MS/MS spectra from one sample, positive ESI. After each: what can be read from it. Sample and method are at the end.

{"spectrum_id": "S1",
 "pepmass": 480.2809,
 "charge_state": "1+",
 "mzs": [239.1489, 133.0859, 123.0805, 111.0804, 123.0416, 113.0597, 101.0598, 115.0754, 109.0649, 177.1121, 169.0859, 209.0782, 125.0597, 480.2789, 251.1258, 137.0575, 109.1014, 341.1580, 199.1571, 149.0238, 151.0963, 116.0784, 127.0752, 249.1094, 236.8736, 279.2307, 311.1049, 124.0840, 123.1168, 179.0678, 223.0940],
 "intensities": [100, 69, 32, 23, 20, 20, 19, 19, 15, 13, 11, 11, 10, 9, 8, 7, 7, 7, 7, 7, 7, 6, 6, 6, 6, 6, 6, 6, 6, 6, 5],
 "label": ["C10H23O6+", "C6H13O3+", "", "C7H11O+", "", "C6H9O2+", "C5H9O2+", "C6H11O2+", "C7H9O+", "C8H17O4+", "C9H13O3+", "", "C7H9O2+", "C22H42NO10+ precursor", "", "", "C8H13+", "", "", "C8H5O3+", "C6H15O4+", "", "C7H11O2+", "", "", "", "", "", "C9H15+", "", ""]}
Tentative composition C22H42NO10+. RT = 8.3 min

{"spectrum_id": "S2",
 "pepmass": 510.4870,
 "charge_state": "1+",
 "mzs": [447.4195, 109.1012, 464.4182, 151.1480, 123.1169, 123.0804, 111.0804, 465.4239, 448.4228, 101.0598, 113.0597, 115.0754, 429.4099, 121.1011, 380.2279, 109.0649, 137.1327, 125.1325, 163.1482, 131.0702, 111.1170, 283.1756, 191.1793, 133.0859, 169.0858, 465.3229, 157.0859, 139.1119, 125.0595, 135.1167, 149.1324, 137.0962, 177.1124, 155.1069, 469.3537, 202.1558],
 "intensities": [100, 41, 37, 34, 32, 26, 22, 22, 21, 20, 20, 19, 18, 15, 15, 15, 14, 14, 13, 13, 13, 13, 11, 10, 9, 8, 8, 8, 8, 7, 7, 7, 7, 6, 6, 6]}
Small ions: 163.1482 C12H19+, 157.0859 C8H13O3+, 155.1069 C9H15O2+, 151.1480 C11H19+, 149.1324 C11H17+, 139.1119 C9H15O+, 137.1327 C10H17+, 137.0962 C9H13O+, 135.1167 C10H15+, 133.0859 C6H13O3+, 131.0702 C6H11O3+, 125.1325 C9H17+, 125.0595 C7H9O2+, 123.1169 C9H15+, 121.1011 C9H13+, 115.0754 C6H11O2+, 113.0597 C6H9O2+, 111.1170 C8H15+, 111.0804 C7H11O+, 109.1012 C8H13+, 109.0649 C7H9O+, 101.0598 C5H9O2+. RT = 8.8 min

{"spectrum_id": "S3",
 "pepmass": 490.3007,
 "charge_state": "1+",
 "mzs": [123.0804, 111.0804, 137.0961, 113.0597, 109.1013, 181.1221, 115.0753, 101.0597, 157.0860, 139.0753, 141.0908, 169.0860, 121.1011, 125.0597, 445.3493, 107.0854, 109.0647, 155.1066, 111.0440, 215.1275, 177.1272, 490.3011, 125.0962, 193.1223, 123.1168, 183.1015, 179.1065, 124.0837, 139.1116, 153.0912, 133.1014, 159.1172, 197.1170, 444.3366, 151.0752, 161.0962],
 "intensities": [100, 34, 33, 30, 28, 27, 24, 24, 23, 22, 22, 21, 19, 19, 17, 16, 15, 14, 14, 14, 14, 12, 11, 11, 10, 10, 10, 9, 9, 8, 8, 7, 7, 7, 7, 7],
 "label": ["", "C7H11O+", "C9H13O+", "C6H9O2+", "C8H13+", "C11H17O2+", "C6H11O2+", "C5H9O2+", "C8H13O3+", "C8H11O2+", "C8H13O2+", "C9H13O3+", "C9H13+", "C7H9O2+", "", "C8H11+", "C7H9O+", "C9H15O2+", "C6H7O2+", "C11H19O4+", "C12H17O+", "C24H44NO9+ precursor", "C8H13O+", "C12H17O2+", "C9H15+", "C10H15O3+", "C11H15O2+", "", "C9H15O+", "C9H13O2+", "C10H13+", "C12H15+", "C11H17O3+", "", "C9H11O2+", "C11H13O+"]}
Tentative composition C24H44NO9+. RT = 8.9 min

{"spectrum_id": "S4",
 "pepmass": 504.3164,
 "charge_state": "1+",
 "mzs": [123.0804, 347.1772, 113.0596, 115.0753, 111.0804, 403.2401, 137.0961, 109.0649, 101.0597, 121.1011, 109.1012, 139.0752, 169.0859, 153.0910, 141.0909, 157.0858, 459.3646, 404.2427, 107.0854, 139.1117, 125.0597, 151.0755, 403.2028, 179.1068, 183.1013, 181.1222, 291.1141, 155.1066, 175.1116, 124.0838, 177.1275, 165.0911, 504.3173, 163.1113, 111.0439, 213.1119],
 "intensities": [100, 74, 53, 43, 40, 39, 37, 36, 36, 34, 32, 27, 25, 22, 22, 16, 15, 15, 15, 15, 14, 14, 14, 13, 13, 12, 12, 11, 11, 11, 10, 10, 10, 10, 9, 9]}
Small ions: 157.0858 C8H13O3+, 155.1066 C9H15O2+, 141.0909 C8H13O2+, 139.1117 C9H15O+, 137.0961 C9H13O+, 125.0597 C7H9O2+, 121.1011 C9H13+, 115.0753 C6H11O2+, 113.0596 C6H9O2+, 111.0804 C7H11O+, 111.0439 C6H7O2+, 109.1012 C8H13+, 109.0649 C7H9O+, 107.0854 C8H11+, 101.0597 C5H9O2+. RT = 9.0 min

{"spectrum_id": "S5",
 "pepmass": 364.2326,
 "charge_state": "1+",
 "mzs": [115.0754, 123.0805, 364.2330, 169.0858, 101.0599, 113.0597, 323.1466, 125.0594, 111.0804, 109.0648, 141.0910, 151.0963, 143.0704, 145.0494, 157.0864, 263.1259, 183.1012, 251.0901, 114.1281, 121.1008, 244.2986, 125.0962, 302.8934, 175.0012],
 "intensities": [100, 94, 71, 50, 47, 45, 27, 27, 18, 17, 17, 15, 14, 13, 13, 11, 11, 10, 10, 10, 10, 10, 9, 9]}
Formula candidates: C17H34NO7+ (score 0.75, explains 85%). Under C17H34NO7+: main product ions: 183.1012 C10H15O3+, 169.0858 C9H13O3+, 157.0864 C8H13O3+, 151.0963 C6H15O4+, 145.0494 C6H9O4+, 143.0704 C7H11O3+, 141.0910 C8H13O2+, 125.0962 C8H13O+, 125.0594 C7H9O2+, 121.1008 C9H13+, 115.0754 C6H11O2+, 113.0597 C6H9O2+, 111.0804 C7H11O+, 109.0648 C7H9O+, 101.0599 C5H9O2+. RT = 9.4 min

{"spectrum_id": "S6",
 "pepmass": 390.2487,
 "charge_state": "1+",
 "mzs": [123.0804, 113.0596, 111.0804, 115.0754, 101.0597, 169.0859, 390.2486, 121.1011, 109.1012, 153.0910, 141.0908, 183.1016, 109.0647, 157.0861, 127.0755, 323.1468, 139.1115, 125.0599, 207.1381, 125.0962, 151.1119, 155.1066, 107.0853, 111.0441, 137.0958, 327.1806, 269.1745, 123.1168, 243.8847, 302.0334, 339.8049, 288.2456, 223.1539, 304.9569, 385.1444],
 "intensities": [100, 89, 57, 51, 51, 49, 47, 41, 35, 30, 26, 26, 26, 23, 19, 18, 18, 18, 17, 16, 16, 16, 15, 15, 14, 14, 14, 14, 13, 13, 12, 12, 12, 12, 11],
 "label": ["", "C6H9O2+", "C7H11O+", "C6H11O2+", "C5H9O2+", "C9H13O3+", "C19H36NO7+ precursor", "C9H13+", "C8H13+", "C9H13O2+", "C8H13O2+", "C10H15O3+", "C7H9O+", "C8H13O3+", "C7H11O2+", "", "C9H15O+", "C7H9O2+", "C13H19O2+", "C8H13O+", "C10H15O+", "C9H15O2+", "C8H11+", "C6H7O2+", "C9H13O+", "C17H27O6+ (loss of C2H9NO)", "C15H25O4+", "C9H15+", "", "", "", "", "C10H23O5+", "", ""]}
Ion C19H36NO7+, likely [M+NH4]+ of C19H32O7; structure open. RT = 9.4 min

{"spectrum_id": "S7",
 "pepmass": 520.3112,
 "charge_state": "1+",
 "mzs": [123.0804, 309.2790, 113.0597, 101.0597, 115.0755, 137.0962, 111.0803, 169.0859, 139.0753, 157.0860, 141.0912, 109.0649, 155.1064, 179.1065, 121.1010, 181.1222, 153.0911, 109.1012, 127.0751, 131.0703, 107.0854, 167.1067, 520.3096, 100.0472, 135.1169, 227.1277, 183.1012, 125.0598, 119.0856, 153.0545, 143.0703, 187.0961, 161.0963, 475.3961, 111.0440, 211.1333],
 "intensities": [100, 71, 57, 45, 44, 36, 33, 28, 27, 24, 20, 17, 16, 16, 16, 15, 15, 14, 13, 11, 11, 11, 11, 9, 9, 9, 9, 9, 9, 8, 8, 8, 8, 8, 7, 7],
 "label": ["", "C20H37O2+", "C6H9O2+", "C5H9O2+", "C6H11O2+", "C9H13O+", "C7H11O+", "C9H13O3+", "C8H11O2+", "C8H13O3+", "C8H13O2+", "C7H9O+", "C9H15O2+", "C11H15O2+", "C9H13+", "C11H17O2+", "C9H13O2+", "C8H13+", "C7H11O2+", "C6H11O3+", "C8H11+", "C10H15O2+", "C25H46NO10+ precursor", "", "C10H15+", "C12H19O4+", "C10H15O3+", "C7H9O2+", "C9H11+", "C8H9O3+", "C7H11O3+", "C9H15O4+", "C11H13O+", "", "C6H7O2+", "C12H19O3+"]}
Tentative composition C25H46NO10+. RT = 8.5 min

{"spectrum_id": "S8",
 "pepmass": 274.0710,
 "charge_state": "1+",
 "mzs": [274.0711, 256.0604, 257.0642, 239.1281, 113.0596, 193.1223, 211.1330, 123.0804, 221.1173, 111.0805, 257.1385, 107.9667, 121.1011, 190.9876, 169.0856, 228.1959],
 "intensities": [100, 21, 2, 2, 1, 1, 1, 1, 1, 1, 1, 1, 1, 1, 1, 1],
 "label": ["C14H12NO5+ precursor", "C14H10NO4+ (loss of H2O)", "", "", "", "", "", "", "", "", "", "", "", "", "", ""]}
Tentative composition C14H12NO5+. RT = 5.2 min

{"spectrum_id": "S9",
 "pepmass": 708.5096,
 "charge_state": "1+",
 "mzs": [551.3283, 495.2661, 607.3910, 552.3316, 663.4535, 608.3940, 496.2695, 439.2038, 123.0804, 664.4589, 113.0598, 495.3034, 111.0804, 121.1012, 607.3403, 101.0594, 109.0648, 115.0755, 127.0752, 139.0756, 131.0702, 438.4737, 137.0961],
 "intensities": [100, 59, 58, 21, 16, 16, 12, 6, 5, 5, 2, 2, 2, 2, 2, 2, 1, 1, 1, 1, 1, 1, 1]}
Neutral losses: C2H7N to 663.4535. RT = 9.2 min

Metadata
Acquired on: Q Exactive
Preparation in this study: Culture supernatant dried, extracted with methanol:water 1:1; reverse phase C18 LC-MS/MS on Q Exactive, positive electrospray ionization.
Run type: pooled QC
Method: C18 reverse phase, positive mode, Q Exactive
Title: Populus trees 153 microbial isolates
MassIVE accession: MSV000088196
